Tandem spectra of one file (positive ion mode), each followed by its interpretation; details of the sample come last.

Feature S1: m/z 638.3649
299.200 <999> C20H27O2+
281.189 <220> C20H25O+
105.033 <153> C7H5O+
300.203 <113>
317.211 <104> C20H29O3+
271.204 <97> C19H27O+
270.314 <86> C18H40N+
259.165 <85>
175.113 <81>
241.158 <74> C17H21O+
253.195 <61> C19H25+
257.189 <61> C18H25O+
203.104 <59>
421.235 <51> C27H33O4+
Result: Tentative composition C37H52NO8+. Observed at 9.5 min.

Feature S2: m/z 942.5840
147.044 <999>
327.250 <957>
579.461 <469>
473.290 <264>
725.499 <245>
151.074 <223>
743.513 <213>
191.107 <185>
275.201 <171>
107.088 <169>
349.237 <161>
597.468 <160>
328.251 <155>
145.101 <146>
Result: Unknown. Observed at 9.6 min.

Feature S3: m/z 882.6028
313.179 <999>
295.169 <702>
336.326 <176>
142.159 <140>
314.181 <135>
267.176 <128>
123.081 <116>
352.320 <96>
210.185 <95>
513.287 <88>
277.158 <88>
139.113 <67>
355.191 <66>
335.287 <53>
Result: Fragments with one fitting formula: 142.159 C9H20N+, 123.081 C8H11O+. Observed at 9.4 min.

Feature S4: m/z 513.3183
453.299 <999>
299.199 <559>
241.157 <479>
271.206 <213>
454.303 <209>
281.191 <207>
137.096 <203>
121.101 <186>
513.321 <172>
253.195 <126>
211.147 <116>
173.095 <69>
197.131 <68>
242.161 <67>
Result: Neutral losses: C2H4O2 to 453.299. Observed at 9.7 min.

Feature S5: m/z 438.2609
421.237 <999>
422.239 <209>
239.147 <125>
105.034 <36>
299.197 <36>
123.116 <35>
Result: Neutral losses: NH3 to 421.237. Ranked ion formulas (unconfirmed): C22H41NNaO4S+ (80% of fragment height); C19H40N3O6S+ (80% of fragment height). The first would be C22H41NO4S as [M+Na]+. Observed at 9.5 min.

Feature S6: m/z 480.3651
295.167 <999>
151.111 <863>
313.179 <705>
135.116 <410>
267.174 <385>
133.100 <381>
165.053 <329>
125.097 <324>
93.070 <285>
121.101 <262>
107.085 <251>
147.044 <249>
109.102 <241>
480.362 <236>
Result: Tentative composition C28H50NO5+. Observed at 9.4 min.

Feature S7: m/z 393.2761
262.179 <999>
145.102 <883>
119.085 <832> C9H11+
159.117 <826>
157.100 <814> C12H13+
393.280 <804> precursor
175.147 <729> C13H19+
133.100 <719>
147.116 <643>
375.266 <624> C27H35O+ (loss of H2O)
105.070 <538> C8H9+
109.100 <532> C8H13+
171.116 <529> C13H15+
187.146 <520>
Result: The ion is C27H37O2+. Observed at 9.5 min.

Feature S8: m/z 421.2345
421.236 <999> precursor
299.198 <118> C20H27O2+ (loss of C7H6O2)
105.032 <103> C7H5O+
123.117 <74> C9H15+
163.074 <45> C10H11O2+
203.107 <42>
135.118 <40>
253.193 <35> C19H25+ (loss of C8H8O4)
81.071 <22> C6H9+
229.121 <22> C15H17O2+ (loss of C12H16O2)
300.201 <22>
119.085 <18> C9H11+
145.099 <18>
281.200 <17>
Result: Tentative composition C27H33O4+. Observed at 9.4 min.

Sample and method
Source given for the study: eudicotyledons
Instrument: Maxis II q-TOF
Preparation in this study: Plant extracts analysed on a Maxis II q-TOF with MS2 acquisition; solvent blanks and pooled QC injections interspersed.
Study: Various plant parts
Accession: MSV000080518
